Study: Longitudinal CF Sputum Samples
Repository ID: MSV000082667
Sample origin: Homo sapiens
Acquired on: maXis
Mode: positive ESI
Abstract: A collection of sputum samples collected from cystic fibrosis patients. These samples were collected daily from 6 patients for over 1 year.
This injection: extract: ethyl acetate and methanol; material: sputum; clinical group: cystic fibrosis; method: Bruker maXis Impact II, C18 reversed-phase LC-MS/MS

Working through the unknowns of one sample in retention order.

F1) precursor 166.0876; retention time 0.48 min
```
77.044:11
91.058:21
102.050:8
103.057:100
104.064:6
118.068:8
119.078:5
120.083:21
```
Best ion formula, uncertain: C9H12NO2+. Much of the strong signal is not assigned to this ion.

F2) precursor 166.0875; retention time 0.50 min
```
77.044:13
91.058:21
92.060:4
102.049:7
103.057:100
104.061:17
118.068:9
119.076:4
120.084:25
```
Best ion formula, uncertain: C9H12NO2+. Much of the strong signal is not assigned to this ion.

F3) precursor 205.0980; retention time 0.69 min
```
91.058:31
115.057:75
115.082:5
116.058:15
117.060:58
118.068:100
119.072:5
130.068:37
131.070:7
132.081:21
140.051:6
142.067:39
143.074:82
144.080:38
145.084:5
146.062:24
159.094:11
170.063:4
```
C11H13N2O2+; most likely C11H12N2O2 as [M+H]+. No structure assigned. Much of the strong signal is not assigned to this ion.

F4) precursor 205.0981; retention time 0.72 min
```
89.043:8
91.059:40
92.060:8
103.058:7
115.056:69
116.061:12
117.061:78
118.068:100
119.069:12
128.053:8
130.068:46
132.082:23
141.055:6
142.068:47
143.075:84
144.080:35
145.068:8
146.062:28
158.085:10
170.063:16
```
Best ion formula, uncertain: C11H13N2O2+. This scan alone may not settle the call. Much of the strong signal is not assigned to this ion.

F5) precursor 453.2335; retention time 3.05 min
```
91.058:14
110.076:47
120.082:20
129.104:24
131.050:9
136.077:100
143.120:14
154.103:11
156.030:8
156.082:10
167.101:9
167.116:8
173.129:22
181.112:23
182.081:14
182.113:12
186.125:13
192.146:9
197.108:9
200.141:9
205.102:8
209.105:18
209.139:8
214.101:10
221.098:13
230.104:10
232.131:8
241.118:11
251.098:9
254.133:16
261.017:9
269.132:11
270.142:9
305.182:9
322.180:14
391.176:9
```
Best ion formula, uncertain: C21H33N4O7+. This scan alone may not settle the call. Estimated probability 0.73.
Possible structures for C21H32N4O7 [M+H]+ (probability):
- 24% CC(C)CC(NC(=O)C(N)CO)C(=O)NC(Cc1ccc(O)cc1)C(=O)NC(C)C(=O)O
- 76% none of these
Peak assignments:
- 120.082 C8H10N+
- 131.050 C9H7O+
- 136.077 C8H10NO+
- 156.030 C6H6NO4+
- 156.082 C11H10N+
- 167.101 C5H15N2O4+
- 167.116 C9H15N2O+
- 173.129 C8H17N2O2+
- 182.081 C9H12NO3+
- 182.113 C5H16N3O4+
- 186.125 C13H16N+
- 197.108 C13H13N2+
- 205.102 C16H13+
- 214.101 C5H16N3O6+
- 221.098 C16H13O+
- 232.131 C14H18NO2+
- 241.118 C11H17N2O4+
- 251.098 C7H15N4O6+
- 254.133 C8H20N3O6+
- 269.132 C9H21N2O7+

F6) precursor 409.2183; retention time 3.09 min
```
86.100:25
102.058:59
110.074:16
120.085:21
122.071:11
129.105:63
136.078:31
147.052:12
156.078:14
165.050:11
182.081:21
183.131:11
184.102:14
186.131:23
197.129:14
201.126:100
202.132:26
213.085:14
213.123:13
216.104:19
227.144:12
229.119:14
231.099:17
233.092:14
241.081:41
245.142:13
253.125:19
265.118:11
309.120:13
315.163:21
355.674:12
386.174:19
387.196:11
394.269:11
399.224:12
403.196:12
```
Best ion formula, uncertain: C22H33O7+. This spectrum alone may not be enough to confirm it. Much of the strong signal is not assigned to this ion.

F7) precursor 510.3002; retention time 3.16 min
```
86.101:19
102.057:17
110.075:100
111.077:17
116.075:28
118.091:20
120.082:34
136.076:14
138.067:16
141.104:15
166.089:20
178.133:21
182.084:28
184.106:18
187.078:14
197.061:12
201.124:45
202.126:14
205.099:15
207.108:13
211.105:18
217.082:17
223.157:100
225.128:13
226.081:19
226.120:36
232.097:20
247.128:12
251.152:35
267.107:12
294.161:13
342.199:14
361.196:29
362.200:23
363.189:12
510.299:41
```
C23H40N7O6+; most likely C23H39N7O6 as [M+H]+. No structure assigned. This scan alone may not settle the call. Estimated probability 0.82.
Peak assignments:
- 136.076 C8H10NO+
- 178.133 C10H16N3+
- 184.106 C8H14N3O2+
- 201.124 C9H17N2O3+
- 207.108 C6H15N4O4+
- 267.107 C11H15N4O4+
- 342.199 C16H28N3O5+
- 361.196 C17H25N6O3+
- 510.299 C23H40N7O6+ precursor

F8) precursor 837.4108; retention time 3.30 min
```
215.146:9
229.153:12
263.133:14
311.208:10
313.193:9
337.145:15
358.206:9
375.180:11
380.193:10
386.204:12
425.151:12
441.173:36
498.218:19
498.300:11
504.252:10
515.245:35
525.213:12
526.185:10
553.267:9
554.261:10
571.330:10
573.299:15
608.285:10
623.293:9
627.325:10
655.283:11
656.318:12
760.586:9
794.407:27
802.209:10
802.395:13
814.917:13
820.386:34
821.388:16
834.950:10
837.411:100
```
Mass differences fit NH3 to 820.386, HNCO to 794.407.
